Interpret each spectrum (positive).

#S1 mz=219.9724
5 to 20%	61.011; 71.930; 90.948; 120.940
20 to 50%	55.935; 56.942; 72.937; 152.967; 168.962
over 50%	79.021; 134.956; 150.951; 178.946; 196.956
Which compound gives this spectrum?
Reads as inorganic or metal-containing ion. Eluted at 86 s. Collision energy 57.

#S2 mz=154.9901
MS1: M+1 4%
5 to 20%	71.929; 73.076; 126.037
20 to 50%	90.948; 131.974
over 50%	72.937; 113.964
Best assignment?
Reads as inorganic or metal-containing ion. Eluted at 118 s. Collision energy 57.

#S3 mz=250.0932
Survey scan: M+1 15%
5 to 20%	119.035 [C5H3N4+]
20 to 50%	250.093 [C10H12N5O3+ (precursor)]
over 50%	136.062 [C5H6N5+]
Which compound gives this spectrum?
Ion C10H12N5O3+, likely [M+H]+ of C10H11N5O3; structure open. This scan alone may not settle the call. Eluted at 120 s. Collision energy 57.
Ranked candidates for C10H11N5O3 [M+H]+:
Nc1ncnc2c1ncn2C1OC(CO)C=C1O 0.09
Nc1ncnc2c1ncn2C1C=C(O)C(CO)O1 (in silico) 0.05
Nc1ncnc2c1ncn2C1OC(CO)C2OC21 0.03
something else 0.83

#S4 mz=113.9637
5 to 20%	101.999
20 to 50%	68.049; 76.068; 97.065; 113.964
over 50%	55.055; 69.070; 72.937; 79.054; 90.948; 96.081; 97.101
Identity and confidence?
Reads as iron adduct ion (FeC2H4NO+). The spectrum may be mixed. Eluted at 120 s. Collision energy 57.

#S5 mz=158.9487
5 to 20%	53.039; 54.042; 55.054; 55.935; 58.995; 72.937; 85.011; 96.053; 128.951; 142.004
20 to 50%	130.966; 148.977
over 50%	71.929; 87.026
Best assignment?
Reads as inorganic or metal-containing ion. The spectrum may be mixed. Eluted at 136 s. Collision energy 57.

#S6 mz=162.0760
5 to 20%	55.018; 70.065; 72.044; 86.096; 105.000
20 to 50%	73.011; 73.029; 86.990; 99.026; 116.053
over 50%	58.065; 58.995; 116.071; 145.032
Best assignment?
Composition C6H12NO4+; not identified further. This scan alone may not settle the call. The spectrum may be mixed. Eluted at 247 s. Collision energy 57.

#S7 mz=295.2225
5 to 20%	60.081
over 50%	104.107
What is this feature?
Low-mass fragments fit 104.107 C5H14NO+, 60.081 C3H10N+. Possible markers: 104.107 (choline). Ranked ion formulas (unconfirmed): C13H31N2O5+ (score 0.29, explains 76%). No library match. Eluted at 313 s. Collision energy 57.

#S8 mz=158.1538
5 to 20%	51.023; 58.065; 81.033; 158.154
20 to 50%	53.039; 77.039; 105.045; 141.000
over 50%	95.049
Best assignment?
Best ion formula, uncertain: C9H20NO+. The call may need more than this one scan. Some main peaks are unassigned, so the spectrum may be mixed. The spectrum may be mixed. Eluted at 315 s. Collision energy 57.

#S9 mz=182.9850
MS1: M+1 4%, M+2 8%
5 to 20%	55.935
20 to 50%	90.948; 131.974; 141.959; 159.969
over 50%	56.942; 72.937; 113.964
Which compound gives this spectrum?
Reads as inorganic or metal-containing ion. Eluted at 366 s. Collision energy 57.

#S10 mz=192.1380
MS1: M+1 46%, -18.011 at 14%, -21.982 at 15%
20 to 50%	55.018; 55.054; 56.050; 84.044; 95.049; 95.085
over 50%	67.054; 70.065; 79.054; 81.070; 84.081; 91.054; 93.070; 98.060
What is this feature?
Low-mass fragments fit 98.060 C5H8NO+, 95.085 C7H11+, 95.049 C6H7O+, 93.070 C7H9+, 91.054 C7H7+, 84.081 C5H10N+, 84.044 C4H6NO+, 81.070 C6H9+, 79.054 C6H7+, 70.065 C4H8N+, 67.054 C5H7+, 56.050 C3H6N+, 55.054 C4H7+, 55.018 C3H3O+. Possible markers: 91.054 (benzyl or tropylium), 84.081 (lysine or pipecolate immonium), 84.044 (glutamate or glutamine fragment). No formula scored well. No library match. Eluted at 368 s. Collision energy 57.

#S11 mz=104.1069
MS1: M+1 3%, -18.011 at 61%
up to 5%	59.073
5 to 20%	58.065 [C3H8N+ dimethyliminium]
20 to 50%	60.081 [C3H10N+ protonated trimethylamine]
over 50%	104.107 [C5H14NO+ (precursor)]
Which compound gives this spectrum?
Likely Choline, C[N+](C)(C)CCO (C5H14NO, [M]+). Likely class: Organonitrogen compounds. Eluted at 397 s. Collision energy 57.
Ranked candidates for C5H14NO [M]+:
Choline, C[N+](C)(C)CCO 0.84
something else 0.16

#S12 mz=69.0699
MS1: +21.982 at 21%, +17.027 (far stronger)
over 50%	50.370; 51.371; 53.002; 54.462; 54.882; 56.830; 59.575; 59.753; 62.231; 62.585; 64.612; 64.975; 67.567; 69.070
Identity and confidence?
Best ion formula, uncertain: C5H9+. Another ion of the same compound would help confirm this. Eluted at 430 s. Collision energy 57.

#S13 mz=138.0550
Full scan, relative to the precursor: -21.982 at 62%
20 to 50%	97.965
over 50%	96.044 [C5H6NO+]; 138.055 [C7H8NO2+ (precursor)]
Which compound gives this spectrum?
Composition C7H8NO2+; not identified further. This scan alone may not settle the call. Eluted at 433 s. Collision energy 57.

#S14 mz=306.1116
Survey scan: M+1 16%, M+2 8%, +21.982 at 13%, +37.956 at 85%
5 to 20%	74.023 [C2H4NO2+]; 104.053 [C4H10NS+]; 146.063 [C6H12NOS+]; 174.039 [C6H8NO5+]; 174.056; 205.202
20 to 50%	56.050 [C3H6N+]; 61.011 [C2H5S+]; 87.055 [C3H7N2O+]
over 50%	133.061 [C4H9N2O3+]
Best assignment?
Tentatively N(alpha)-acetyl-methionyl-asparagine, CSCCC(NC(C)=O)C(=O)NC(CC(N)=O)C(=O)O or a related isomer (C11H19N3O5S, [M+H]+). Likely class: Carboxylic acids and derivatives. Eluted at 436 s. Collision energy 57.
Ranked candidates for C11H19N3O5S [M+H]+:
N(alpha)-acetyl-methionyl-asparagine, CSCCC(NC(C)=O)C(=O)NC(CC(N)=O)C(=O)O 0.69
something else 0.31

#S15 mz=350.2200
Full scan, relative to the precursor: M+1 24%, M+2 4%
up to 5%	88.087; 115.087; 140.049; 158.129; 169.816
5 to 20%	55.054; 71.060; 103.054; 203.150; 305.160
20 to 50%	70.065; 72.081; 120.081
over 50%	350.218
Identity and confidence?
Low-mass fragments fit 158.129 C7H16N3O+, 120.081 C8H10N+, 115.087 C5H11N2O+, 103.054 C8H7+, 88.087 C3H10N3+, 72.081 C4H10N+, 71.060 C3H7N2+, 70.065 C4H8N+, 55.054 C4H7+. Possible markers: 120.081 (phenylalanine immonium), 70.065 (proline immonium). No formula scored well. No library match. Eluted at 491 s. Collision energy 57.

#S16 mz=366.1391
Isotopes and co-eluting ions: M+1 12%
up to 5%	81.034 [C5H5O+]; 85.029 [C4H5O2+]; 98.060 [C5H8NO+]; 144.065 [C6H10NO3+]
5 to 20%	69.033 [C4H5O+]; 110.071; 126.055 [C6H8NO2+]; 186.076 [C8H12NO4+]; 204.087 [C8H14NO5+]; 366.143 [C14H24NO10+ (precursor)]
20 to 50%	96.044 [C5H6NO+]; 168.066 [C8H10NO3+]
over 50%	138.055 [C7H8NO2+]
What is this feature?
Tentatively Gal.beta.1-4GlcNAc, CC(=O)NC1C(O)OC(CO)C(OC2OC(CO)C(O)C(O)C2O)C1O or a related isomer (C14H25NO11, [M+H-H2O]+). Likely class: Organooxygen compounds. Eluted at 506 s. Collision energy 57.
Ranked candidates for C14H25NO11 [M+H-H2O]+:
Gal.beta.1-4GlcNAc, CC(=O)NC1C(O)OC(CO)C(OC2OC(CO)C(O)C(O)C2O)C1O 0.64
Glycan Lacto-N-biose, CC(=O)NC1C(O)OC(CO)C(O)C1OC1OC(CO)C(O)C(O)C1O 0.06
something else 0.30

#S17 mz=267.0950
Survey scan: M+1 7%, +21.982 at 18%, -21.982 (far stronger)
up to 5%	86.089; 120.966
5 to 20%	170.042 [C5H9NNaO4+]
over 50%	267.095 [C10H16N2NaO5+ (precursor)]
Best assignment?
Ion C10H16N2NaO5+, likely [M+Na]+ of C10H16N2O5; structure open. Likely class: Carboxylic acids and derivatives. This scan alone may not settle the call. Eluted at 509 s. Collision energy 57.
Ranked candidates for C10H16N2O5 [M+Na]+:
Glu-Pro, NC(CCC(=O)O)C(=O)N1CCCC1C(=O)O 0.08
Prolylglutamic acid, O=C(O)CCC(NC(=O)C1CCCN1)C(=O)O 0.06
gamma-Glutamylproline, NC(CCC(=O)N1CCCC1C(=O)O)C(=O)O 0.04
something else 0.82

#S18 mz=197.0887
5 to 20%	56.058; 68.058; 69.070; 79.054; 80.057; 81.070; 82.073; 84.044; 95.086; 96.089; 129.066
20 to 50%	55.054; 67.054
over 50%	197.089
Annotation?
Low-mass fragments fit 129.066 C5H9N2O2+, 84.044 C4H6NO+, 69.070 C5H9+, 67.054 C5H7+, 55.054 C4H7+. Possible markers: 84.044 (glutamate or glutamine fragment). No formula scored well. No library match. The spectrum may be mixed. Eluted at 512 s. Collision energy 57.

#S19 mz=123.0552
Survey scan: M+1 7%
up to 5%	53.039 [C4H5+]; 78.034 [C5H4N+]
5 to 20%	96.044 [C5H6NO+]
20 to 50%	80.049 [C5H6N+]
over 50%	123.055 [C6H7N2O+ (precursor)]
What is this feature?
Likely Nicotinamide, NC(=O)c1cccnc1 (C6H6N2O, [M+H]+). Likely class: Pyridines and derivatives. Eluted at 537 s. Collision energy 57.
Ranked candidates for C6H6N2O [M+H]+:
Nicotinamide, NC(=O)c1cccnc1 0.88
something else 0.12

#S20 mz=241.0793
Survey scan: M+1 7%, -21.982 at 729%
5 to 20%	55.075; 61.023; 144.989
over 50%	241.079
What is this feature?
Composition C8H14N2NaO5+; not identified further. Another ion of the same compound would help confirm this. Eluted at 537 s. Collision energy 57.

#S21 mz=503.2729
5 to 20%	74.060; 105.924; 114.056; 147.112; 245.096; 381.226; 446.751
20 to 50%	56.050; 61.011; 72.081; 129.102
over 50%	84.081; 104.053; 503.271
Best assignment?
Low-mass fragments fit 129.102 C6H13N2O+, 84.081 C5H10N+, 74.060 C3H8NO+, 72.081 C4H10N+, 56.050 C3H6N+. Possible markers: 84.081 (lysine or pipecolate immonium). No formula scored well. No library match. Eluted at 548 s. Collision energy 57.

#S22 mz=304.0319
5 to 20%	63.910; 82.065 [C5H8N+]; 84.044 [C4H6NO+]; 249.766
20 to 50%	146.982
over 50%	206.055 [C5H14NNaO4P+]
What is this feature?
Best ion formula, uncertain: C5H17NNaO8P2+. Eluted at 548 s. Collision energy 57.

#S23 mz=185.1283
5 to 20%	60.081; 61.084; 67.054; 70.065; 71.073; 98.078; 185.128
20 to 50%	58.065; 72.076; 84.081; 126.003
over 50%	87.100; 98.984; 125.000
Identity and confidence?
Reads as multiply charged ion. Another ion of the same compound would help confirm this. The spectrum may be mixed. Eluted at 552 s. Collision energy 57.

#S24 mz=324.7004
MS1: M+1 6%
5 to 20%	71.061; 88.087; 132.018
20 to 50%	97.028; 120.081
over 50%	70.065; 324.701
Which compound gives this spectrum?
Low-mass fragments fit 120.081 C8H10N+, 97.028 C5H5O2+, 88.087 C3H10N3+, 71.061 C3H7N2+, 70.065 C4H8N+. Possible markers: 120.081 (phenylalanine immonium), 70.065 (proline immonium). No formula scored well. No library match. Eluted at 559 s. Collision energy 57.

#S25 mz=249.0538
5 to 20%	58.995 [C2H3S+]; 100.022 [C4H6NS+]; 130.050 [C5H8NO3+]; 140.070 [C7H10NO2+]; 146.027 [C5H8NO2S+]; 186.076 [C8H12NO4+]; 232.082
20 to 50%	56.050 [C3H6N+]; 102.055 [C4H8NO2+]; 203.049 [C7H11N2O3S+]; 231.098
over 50%	74.060 [C3H8NO+]; 84.044 [C4H6NO+]; 120.066 [C4H10NO3+]
What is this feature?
Ion C8H13N2O5S+, likely [M+H]+ of C8H12N2O5S; structure open. Likely class: Carboxylic acids and derivatives. This scan alone may not settle the call. The spectrum may be mixed. Eluted at 562 s. Collision energy 57.
Ranked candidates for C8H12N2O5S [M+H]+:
CC1(C(=O)O)NC(C(=O)NCC(=O)O)CS1 (in silico) 0.16
O=C(O)CNC(=O)C1CSCC(C(=O)O)N1 (in silico) 0.03
something else 0.81

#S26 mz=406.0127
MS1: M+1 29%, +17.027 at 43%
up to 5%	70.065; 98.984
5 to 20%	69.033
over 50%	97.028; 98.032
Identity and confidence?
Likely Uridine 5'-diphosphate, O=c1ccn(C2OC(COP(=O)(O)OP(=O)(O)O)C(O)C2O)c(=O)[nH]1 or a close isomer (C9H14N2O12P2, [M+H]+). Likely class: Pyrimidine nucleotides. The selected precursor is its M+1 isotope peak. Eluted at 603 s. Collision energy 57.

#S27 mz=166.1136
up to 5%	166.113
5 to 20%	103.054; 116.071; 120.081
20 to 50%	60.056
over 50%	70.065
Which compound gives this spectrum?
No formula scored well. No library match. Eluted at 613 s. Collision energy 57.

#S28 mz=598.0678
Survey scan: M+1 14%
5 to 20%	66.161; 88.391; 177.495
20 to 50%	405.008 [C13H12NO12P+•]
over 50%	97.028 [C5H5O2+]
What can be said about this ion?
Ion C15H26N3O18P2+, likely [M+NH4]+ of C15H22N2O18P2; structure open. Likely class: Pyrimidine nucleotides. Eluted at 624 s. Collision energy 57.
Ranked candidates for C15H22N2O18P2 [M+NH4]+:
Uridine 5'-diphosphoglucuronic acid, O=C(O)C1OC(OP(=O)(O)OP(=O)(O)OCC2OC(n3ccc(=O)[nH]c3=O)C(O)C2O)C(O)C(O)C1O 0.30
O=CC(O)C(O)C(O)C(O)C(=O)OP(=O)(OCC1OC(n2ccc(=O)[nH]c2=O)C(O)C1O)OP(=O)(O)O 0.07
O=C(O)C1OC(OC2C(COP(=O)(O)OP(=O)(O)O)OC(n3ccc(=O)[nH]c3=O)C2O)C(O)C(O)C1O 0.06
O=C(O)C1OC(O)C(OP(=O)(O)OP(=O)(O)OCC2OC(n3ccc(=O)[nH]c3=O)C(O)C2O)C(O)C1O 0.05
something else 0.52

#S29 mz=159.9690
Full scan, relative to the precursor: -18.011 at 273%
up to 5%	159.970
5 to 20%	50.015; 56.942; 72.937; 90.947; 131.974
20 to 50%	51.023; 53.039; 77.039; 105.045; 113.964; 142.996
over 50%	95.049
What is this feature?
Reads as iron adduct ion (FeC3H6NO3+). This scan alone may not settle the call. Eluted at 720 s. Collision energy 57.

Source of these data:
Organism: Homo sapiens
Instrument: Thermo Q Exactive HF hybrid Orbitrap
Study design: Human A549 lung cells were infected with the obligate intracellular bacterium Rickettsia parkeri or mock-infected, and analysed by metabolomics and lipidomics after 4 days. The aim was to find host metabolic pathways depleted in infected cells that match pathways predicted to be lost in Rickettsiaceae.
This injection: treatment: mock infection (DMEM only); strain: A549; material: A549 cells; time: 4 days; genotype: Human
Title: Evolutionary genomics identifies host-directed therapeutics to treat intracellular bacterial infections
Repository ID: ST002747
